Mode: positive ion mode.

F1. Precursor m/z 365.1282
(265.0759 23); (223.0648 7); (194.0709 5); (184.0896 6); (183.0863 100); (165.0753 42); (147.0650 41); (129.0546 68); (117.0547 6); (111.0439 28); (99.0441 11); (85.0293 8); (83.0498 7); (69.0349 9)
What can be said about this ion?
Fragments with one fitting formula: 129.0546 C6H9O3+, 117.0547 C5H9O3+, 99.0441 C5H7O2+, 85.0293 C4H5O2+, 83.0498 C5H7O+. Formula: undetermined. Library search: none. RT = 0.3 min

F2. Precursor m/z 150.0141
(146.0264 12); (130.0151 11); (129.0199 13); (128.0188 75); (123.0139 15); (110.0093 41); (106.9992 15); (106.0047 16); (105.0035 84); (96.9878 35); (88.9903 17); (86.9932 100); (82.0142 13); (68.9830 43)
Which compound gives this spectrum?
Reads as magnesium adduct ion (MgC4H7O3Na+). RT = 0.2 min

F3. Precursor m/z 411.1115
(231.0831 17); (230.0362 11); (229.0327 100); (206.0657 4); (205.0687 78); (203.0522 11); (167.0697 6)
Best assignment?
Candidate ion formulas, none certain: C20H19N4O4S+ 0.12. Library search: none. RT = 0.5 min

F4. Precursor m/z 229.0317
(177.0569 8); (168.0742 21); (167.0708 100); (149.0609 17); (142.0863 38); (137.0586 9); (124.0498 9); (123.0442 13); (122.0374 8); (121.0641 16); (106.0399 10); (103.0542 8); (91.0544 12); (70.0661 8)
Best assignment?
Best ion formula, uncertain: C7H10NaO7+. This ion alone may not settle the call. Some main peaks are unassigned, so the spectrum may be mixed. RT = 0.4 min

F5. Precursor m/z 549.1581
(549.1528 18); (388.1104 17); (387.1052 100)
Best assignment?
Best ion formula, uncertain: C24H30NaO13+. This scan alone may not settle the call. RT = 2.8 min.
Annotated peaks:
387.1052 = C18H20NaO8+
549.1528 = C24H30NaO13+ (precursor)

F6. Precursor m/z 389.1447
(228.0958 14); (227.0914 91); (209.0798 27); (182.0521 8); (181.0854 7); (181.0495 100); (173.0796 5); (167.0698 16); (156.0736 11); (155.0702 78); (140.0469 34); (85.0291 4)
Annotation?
Tentatively COc1cc(C(=O)CCOC2OC(CO)C(O)C(O)C2O)cc(OC)c1O or a related isomer (C17H24O10, [M+H]+). RT = 3.0 min.
Annotated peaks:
85.0291 = C4H5O2+
140.0469 = C7H8O3+•
155.0702 = C8H11O3+
167.0698 = C9H11O3+
181.0495 = C9H9O4+
181.0854 = C10H13O3+
209.0798 = C11H13O4+
227.0914 = C11H15O5+
Chance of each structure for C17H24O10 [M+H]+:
COc1cc(C(=O)CCOC2OC(CO)C(O)C(O)C2O)cc(OC)c1O: 22%
other: 78%

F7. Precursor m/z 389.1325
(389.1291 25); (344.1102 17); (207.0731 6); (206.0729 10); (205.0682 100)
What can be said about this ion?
Tentatively 1-beta-D-Glucopyranosyl-L-tryptophan, NC(Cc1cn(C2OC(CO)C(O)C(O)C2O)c2ccccc12)C(=O)O or a related isomer (C17H22N2O7, [M+Na]+). This ion alone may not settle the call. RT = 0.6 min.
Annotated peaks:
205.0682 = C6H14NaO6+
344.1102 = C16H19NNaO6+
389.1291 = C17H22N2NaO7+ (precursor)

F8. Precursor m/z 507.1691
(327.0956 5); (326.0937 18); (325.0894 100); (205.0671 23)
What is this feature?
Formula: undetermined. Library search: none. RT = 0.5 min

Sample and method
Source given for the study: food metagenome
Acquired on: maXis
Extract: ethanol
Method: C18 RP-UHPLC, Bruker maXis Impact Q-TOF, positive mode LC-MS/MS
Material: food and beverage
Title: Global Foodomics dataset 3500
Repository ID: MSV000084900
